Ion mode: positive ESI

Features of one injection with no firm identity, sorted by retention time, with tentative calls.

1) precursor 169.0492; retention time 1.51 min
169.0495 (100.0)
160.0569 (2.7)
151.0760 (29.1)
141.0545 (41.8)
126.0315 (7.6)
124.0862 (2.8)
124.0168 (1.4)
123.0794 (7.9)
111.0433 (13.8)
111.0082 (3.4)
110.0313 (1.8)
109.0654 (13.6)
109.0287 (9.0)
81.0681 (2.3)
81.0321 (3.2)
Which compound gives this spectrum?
C8H9O4+; most likely C8H8O4 as [M+H]+. No structure assigned. This scan alone may not settle the call.
Annotated peaks: 109.0287 = C6H5O2+; 111.0082 = C5H3O3+; 111.0433 = C6H7O2+; 126.0315 = C6H6O3+•; 141.0545 = C7H9O3+; 169.0495 = C8H9O4+ (precursor)
Structure candidates for C8H8O4 [M+H]+, most likely first: 0.04 2-hydroxy-5-methoxy-3-methylcyclohexa-2,5-diene-1,4-dione, COC1=CC(=O)C(O)=C(C)C1=O; 0.03 3-hydroxy-4-methoxy-6-oxocyclohexa-2,4-diene-1-carbaldehyde, COC1=CC(=O)C(C=O)C=C1O; 0.03 3-methoxy-6-methylcyclohex-5-ene-1,2,4-trione, COC1C(=O)C=C(C)C(=O)C1=O; 0.90 not listed

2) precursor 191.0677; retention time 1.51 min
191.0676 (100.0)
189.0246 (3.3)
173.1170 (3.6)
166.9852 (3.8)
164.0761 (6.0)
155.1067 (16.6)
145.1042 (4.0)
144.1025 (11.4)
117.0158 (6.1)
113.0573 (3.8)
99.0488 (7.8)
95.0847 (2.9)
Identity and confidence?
The ion is C9H12NaO3+. Another ion of the same compound would help confirm this.

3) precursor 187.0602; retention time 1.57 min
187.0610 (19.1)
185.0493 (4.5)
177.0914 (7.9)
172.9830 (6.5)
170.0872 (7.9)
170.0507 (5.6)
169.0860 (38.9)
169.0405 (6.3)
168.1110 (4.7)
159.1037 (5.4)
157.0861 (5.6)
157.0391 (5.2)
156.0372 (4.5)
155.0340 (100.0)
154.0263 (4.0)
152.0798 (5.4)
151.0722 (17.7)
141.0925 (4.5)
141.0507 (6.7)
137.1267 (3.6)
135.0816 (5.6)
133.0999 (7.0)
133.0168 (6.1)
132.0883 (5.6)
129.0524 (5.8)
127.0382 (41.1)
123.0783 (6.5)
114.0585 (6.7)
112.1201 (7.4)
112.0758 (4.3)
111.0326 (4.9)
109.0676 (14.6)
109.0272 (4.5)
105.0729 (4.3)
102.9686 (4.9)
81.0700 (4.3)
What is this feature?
C8H11O5+; most likely C8H10O5 as [M+H]+. No structure assigned.
Annotated peaks: 81.0700 = C6H9+; 127.0382 = C6H7O3+; 155.0340 = C7H7O4+; 187.0610 = C8H11O5+ (precursor)
